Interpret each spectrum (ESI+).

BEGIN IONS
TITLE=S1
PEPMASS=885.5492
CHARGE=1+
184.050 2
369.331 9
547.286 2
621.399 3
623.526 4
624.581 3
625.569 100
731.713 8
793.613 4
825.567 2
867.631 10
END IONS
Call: Probably PI 38:5, C47H81O13P, as [M+H]+. Another ion of the same compound would help confirm this. RT = 39.8 min

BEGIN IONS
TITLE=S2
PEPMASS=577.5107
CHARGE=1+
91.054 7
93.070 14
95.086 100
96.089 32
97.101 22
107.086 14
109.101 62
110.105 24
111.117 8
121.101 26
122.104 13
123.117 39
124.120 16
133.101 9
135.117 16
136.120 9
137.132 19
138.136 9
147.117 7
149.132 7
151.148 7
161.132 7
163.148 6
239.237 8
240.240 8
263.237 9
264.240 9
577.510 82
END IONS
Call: Low-mass fragments fit 163.148 C12H19+, 161.132 C12H17+, 151.148 C11H19+, 149.132 C11H17+, 147.117 C11H15+, 137.132 C10H17+, 135.117 C10H15+, 133.101 C10H13+, 123.117 C9H15+, 121.101 C9H13+, 111.117 C8H15+, 109.101 C8H13+, 107.086 C8H11+, 97.101 C7H13+, 95.086 C7H11+, 93.070 C7H9+, 91.054 C7H7+. Ranked ion formulas (unconfirmed): C37H70O2P+ (score 0.78, explains 69%). RT = 39.8 min

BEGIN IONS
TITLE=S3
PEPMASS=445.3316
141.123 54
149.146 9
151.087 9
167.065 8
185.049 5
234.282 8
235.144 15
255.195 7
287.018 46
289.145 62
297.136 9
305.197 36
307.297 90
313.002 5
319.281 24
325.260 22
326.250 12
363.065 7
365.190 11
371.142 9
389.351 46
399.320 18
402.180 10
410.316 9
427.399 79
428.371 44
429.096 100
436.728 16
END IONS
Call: Best ion formula, uncertain: C28H45O4+. This scan alone may not settle the call. RT = 39.8 min

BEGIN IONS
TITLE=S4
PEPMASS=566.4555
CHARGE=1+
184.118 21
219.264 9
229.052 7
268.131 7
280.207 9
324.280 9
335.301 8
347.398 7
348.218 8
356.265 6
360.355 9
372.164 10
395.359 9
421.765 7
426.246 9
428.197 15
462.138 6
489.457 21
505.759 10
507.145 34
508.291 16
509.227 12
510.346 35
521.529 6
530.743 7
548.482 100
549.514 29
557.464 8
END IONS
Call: Ion formula C30H65NO6P+; adduct and structure open. This scan alone may not settle the call. RT = 39.9 min

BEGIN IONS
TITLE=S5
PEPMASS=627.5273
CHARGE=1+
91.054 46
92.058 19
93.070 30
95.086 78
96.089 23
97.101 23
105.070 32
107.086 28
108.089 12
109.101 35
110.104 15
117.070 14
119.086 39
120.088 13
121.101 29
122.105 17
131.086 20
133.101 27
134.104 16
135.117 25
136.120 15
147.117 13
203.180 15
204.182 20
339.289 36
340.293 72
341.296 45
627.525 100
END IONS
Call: Low-mass fragments fit 147.117 C11H15+, 135.117 C10H15+, 133.101 C10H13+, 131.086 C10H11+, 121.101 C9H13+, 119.086 C9H11+, 117.070 C9H9+, 109.101 C8H13+, 107.086 C8H11+, 105.070 C8H9+, 97.101 C7H13+, 95.086 C7H11+, 93.070 C7H9+, 91.054 C7H7+. RT = 40.0 min

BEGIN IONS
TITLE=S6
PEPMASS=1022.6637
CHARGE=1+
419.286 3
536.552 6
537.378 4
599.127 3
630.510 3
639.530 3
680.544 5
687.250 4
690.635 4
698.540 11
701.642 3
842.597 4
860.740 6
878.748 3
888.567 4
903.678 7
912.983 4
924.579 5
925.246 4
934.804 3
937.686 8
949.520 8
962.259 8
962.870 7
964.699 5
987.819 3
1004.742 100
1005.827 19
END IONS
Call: Best ion formula, uncertain: C52H96NO18+. This scan alone may not settle the call. Much of the strong signal is not assigned to this ion. RT = 40.0 min

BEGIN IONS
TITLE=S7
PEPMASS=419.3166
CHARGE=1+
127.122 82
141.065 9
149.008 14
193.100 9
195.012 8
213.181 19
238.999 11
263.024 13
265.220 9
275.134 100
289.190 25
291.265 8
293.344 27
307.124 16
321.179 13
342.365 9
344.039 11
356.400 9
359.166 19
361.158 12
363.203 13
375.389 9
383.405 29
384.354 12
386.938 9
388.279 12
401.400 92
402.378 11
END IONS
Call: Best ion formula, uncertain: C26H43O4+. This scan alone may not settle the call. RT = 40.1 min

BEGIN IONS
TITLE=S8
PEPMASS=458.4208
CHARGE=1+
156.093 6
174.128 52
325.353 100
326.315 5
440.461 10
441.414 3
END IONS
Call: Ion formula C27H56NO4+; adduct and structure open. This scan alone may not settle the call. RT = 40.1 min

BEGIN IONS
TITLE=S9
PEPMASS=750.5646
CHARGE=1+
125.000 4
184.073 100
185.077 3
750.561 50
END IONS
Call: Ion formula C40H81NO9P+; adduct and structure open. Likely class: Glycerophospholipids. RT = 40.2 min.
Assigned peaks: m/z 125.000 C2H6O4P+; m/z 184.073 C5H15NO4P+; m/z 750.561 C40H81NO9P+ precursor

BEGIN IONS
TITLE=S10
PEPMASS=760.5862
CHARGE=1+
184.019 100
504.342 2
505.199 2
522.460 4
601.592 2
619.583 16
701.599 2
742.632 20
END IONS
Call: Ion formula C42H83NO8P+; adduct and structure open. This scan alone may not settle the call. Much of the strong signal is not assigned to this ion. RT = 40.2 min

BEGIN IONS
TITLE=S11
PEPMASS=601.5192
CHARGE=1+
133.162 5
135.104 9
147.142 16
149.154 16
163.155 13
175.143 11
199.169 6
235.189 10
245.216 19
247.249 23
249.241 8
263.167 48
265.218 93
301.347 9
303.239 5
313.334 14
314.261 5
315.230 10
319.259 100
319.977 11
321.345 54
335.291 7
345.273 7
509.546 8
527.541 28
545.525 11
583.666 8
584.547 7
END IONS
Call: Best ion formula, uncertain: C39H69O4+. This scan alone may not settle the call. RT = 40.3 min

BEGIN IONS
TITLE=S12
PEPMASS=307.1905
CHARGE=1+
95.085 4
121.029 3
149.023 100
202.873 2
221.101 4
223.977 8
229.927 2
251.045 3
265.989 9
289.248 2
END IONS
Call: Ion C18H27O4+, likely [M+H]+ of C18H26O4; structure open. Likely class: Benzene and substituted derivatives. RT = 40.4 min.
Assigned peaks: m/z 95.085 C7H11+; m/z 149.023 C8H5O3+
Possible structures for C18H26O4 [M+H]+ (probability): Dipentyl phthalate, CCCCCOC(=O)c1ccccc1C(=O)OCCCCC 0.28; Decyl hydrogen phthalate, CCCCCCCCCCOC(=O)c1ccccc1C(=O)O 0.05; Monoisodecyl phthalate, CC(C)CCCCCCCOC(=O)c1ccccc1C(=O)O 0.04; 1-O-butyl 2-O-hexyl benzene-1,2-dicarboxylate, CCCCCCOC(=O)c1ccccc1C(=O)OCCCC 0.03; none of these 0.60

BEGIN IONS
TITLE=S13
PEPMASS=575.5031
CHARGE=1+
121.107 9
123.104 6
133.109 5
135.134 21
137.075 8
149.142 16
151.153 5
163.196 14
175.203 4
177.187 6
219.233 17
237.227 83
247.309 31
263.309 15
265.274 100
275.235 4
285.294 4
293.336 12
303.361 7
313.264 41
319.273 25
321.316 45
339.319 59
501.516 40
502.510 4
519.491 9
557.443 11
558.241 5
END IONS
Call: Best ion formula, uncertain: C37H67O4+. RT = 40.5 min

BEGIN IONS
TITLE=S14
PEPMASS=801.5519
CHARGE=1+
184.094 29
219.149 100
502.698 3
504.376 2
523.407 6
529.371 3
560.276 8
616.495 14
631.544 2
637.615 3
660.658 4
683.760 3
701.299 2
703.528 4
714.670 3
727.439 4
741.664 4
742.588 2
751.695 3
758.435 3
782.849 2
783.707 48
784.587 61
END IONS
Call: Best ion formula, uncertain: C48H73N4O6+. Another ion of the same compound would help confirm this. RT = 40.5 min

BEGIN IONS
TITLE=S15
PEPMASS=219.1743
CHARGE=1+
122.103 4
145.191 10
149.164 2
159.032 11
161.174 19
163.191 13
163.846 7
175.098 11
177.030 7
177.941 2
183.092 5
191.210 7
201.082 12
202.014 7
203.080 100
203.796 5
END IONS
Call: Best ion formula, uncertain: C15H23O+. This scan alone may not settle the call. Much of the strong signal is not assigned to this ion. RT = 40.6 min

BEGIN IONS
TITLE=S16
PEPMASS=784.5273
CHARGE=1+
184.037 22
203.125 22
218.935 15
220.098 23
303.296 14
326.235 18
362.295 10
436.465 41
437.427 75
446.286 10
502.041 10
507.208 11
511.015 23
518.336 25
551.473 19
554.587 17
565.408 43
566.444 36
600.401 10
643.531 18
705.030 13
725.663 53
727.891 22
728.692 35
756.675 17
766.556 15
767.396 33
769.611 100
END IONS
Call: Best ion formula, uncertain: C48H70N3O6+. Another ion of the same compound would help confirm this. RT = 40.6 min

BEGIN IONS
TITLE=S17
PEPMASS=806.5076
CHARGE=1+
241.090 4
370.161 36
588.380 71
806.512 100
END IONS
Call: Ion C48H69N3NaO6+, likely [M+Na]+ of C48H69N3O6; structure open. Likely class: Benzene and substituted derivatives. This scan alone may not settle the call. RT = 40.7 min.
Assigned peaks: m/z 370.161 C19H25NNaO5+; m/z 806.512 C48H69N3NaO6+ precursor
Possible structures for C48H69N3O6 [M+Na]+ (probability): Irganox 3114, CC(C)(C)c1cc(Cn2c(=O)n(Cc3cc(C(C)(C)C)c(O)c(C(C)(C)C)c3)c(=O)n(Cc3cc(C(C)(C)C)c(O)c(C(C)(C)C)c3)c2=O)cc(C(C)(C)C)c1O 0.30; none of these 0.70

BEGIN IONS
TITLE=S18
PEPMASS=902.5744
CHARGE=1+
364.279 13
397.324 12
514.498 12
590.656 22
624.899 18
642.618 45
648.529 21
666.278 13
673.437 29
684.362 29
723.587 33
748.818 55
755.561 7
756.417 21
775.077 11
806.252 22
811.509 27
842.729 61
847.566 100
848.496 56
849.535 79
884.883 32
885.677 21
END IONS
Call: Ion formula C47H85NO13P+; adduct and structure open. Another ion of the same compound would help confirm this. RT = 40.7 min

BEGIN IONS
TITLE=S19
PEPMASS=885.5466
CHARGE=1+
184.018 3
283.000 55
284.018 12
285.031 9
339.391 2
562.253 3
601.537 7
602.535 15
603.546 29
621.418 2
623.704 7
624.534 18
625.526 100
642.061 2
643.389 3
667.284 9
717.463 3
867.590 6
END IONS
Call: Best ion formula, uncertain: C47H82O13P+. RT = 40.8 min

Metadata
Sample origin: Homo sapiens
Acquired on: LTQ Orbitrap Velos
Study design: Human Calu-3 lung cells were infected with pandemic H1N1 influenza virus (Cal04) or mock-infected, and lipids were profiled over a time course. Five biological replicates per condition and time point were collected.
Sample metadata: method: lipidomics LC-MS/MS, positive mode, C18 column, LTQ Orbitrap Velos; extract: MPLEx chloroform/methanol, organic phase (lipids); time: 12 h; strain: Calu-3; material: cultured lung cells, lipid extract; treatment: mock infection
Title: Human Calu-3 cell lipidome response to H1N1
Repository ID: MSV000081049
